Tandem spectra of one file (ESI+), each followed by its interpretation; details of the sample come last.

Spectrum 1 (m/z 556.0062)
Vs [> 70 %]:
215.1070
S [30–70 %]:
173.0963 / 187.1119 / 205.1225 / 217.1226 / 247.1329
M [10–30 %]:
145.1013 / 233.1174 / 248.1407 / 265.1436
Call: Small ions: 145.1013 C11H13+. Eluted at 9.6 min.

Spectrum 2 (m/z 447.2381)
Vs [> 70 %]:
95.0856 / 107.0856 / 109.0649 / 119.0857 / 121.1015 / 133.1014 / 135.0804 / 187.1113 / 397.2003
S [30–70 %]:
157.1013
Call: Likely formula C25H34O7 ([M+H]+, ion C25H35O7+). (p = 0.83). Eluted at 9.5 min.
Possible structures for C25H34O7 [M+H]+ (probability): 18% Atranone U, COC1(C)OC2C(C)=CCC3=C(C(C)C)C(O)C(=O)OC3(C)CCC(C)=C3OC(=O)C1C32; 14% C=C1C2CCC3(C)C(C(C)=O)OC(=O)CC13OC1CC(=O)C(C)(C)C(CC(=O)OC)C12C; 13% Atranone B, COC1=C(C(C)C)C2CC=C(C)C3OC(C)(O)C4C(=O)OC(=C(C)CCC2(C)OC1=O)C34; 55% other
Assigned peaks: 95.0856 = C7H11+; 107.0856 = C8H11+; 109.0649 = C7H9O+; 119.0857 = C9H11+; 121.1015 = C9H13+; 133.1014 = C10H13+; 135.0804 = C9H11O+; 157.1013 = C12H13+; 187.1113 = C13H15O+; 397.2003 = C24H29O5+

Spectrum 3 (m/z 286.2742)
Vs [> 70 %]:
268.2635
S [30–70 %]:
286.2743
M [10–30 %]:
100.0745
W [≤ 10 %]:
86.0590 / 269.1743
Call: Likely formula C17H35NO2 ([M+H]+, ion C17H36NO2+). (p = 0.89). Eluted at 9.5 min.
Assigned peaks: 268.2635 = C17H34NO+; 286.2743 = C17H36NO2+ (precursor)

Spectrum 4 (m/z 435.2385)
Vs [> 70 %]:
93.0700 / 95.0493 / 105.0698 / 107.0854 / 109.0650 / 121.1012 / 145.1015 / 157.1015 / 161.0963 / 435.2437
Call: Best ion formula, uncertain: C24H35O7+. (p = 0.87). Eluted at 9.6 min.
Assigned peaks: 93.0700 = C7H9+; 95.0493 = C6H7O+; 105.0698 = C8H9+; 107.0854 = C8H11+; 109.0650 = C7H9O+; 121.1012 = C9H13+; 145.1015 = C11H13+; 157.1015 = C12H13+; 161.0963 = C11H13O+

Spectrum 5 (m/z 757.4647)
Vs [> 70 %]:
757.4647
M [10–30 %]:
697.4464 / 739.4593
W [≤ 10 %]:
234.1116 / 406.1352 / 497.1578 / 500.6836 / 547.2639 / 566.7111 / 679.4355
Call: Best ion formula, uncertain: C42H65N2O10+. A better scan would help confirm this. Eluted at 9.4 min.

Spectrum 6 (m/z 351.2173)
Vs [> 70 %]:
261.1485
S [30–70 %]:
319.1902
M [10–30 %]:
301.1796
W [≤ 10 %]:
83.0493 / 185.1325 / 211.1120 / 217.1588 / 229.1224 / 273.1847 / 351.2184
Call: Likely formula C20H30O5 ([M+H]+, ion C20H31O5+). (p = 0.86). Eluted at 9.4 min.
Assigned peaks: 83.0493 = C5H7O+; 185.1325 = C14H17+; 217.1588 = C15H21O+; 261.1485 = C16H21O3+; 273.1847 = C18H25O2+; 301.1796 = C19H25O3+; 319.1902 = C19H27O4+; 351.2184 = C20H31O5+ (precursor)

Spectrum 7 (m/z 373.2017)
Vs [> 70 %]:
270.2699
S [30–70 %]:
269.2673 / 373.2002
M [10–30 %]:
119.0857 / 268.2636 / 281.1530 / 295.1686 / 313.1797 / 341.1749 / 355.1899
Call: Best ion formula, uncertain: C22H29O5+. Eluted at 9.6 min.

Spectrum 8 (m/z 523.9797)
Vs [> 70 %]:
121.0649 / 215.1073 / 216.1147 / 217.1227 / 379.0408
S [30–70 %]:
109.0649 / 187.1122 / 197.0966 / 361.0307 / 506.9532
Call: Losses from the precursor: NH3 to 506.9532. Small ions: 121.0649 C8H9O+, 109.0649 C7H9O+. Formula candidates: C16H19BrN3O8S2+ 0.37. Eluted at 9.5 min.

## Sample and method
Source given for the study: environmental samples
Acquired on: Q Exactive
Material: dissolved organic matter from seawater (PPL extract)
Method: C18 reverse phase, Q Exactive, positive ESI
Extract: solid phase extraction (PPL), methanol
Project: Lab ETNP 2017 and 2018
Tags: DOM, marine metabolomes
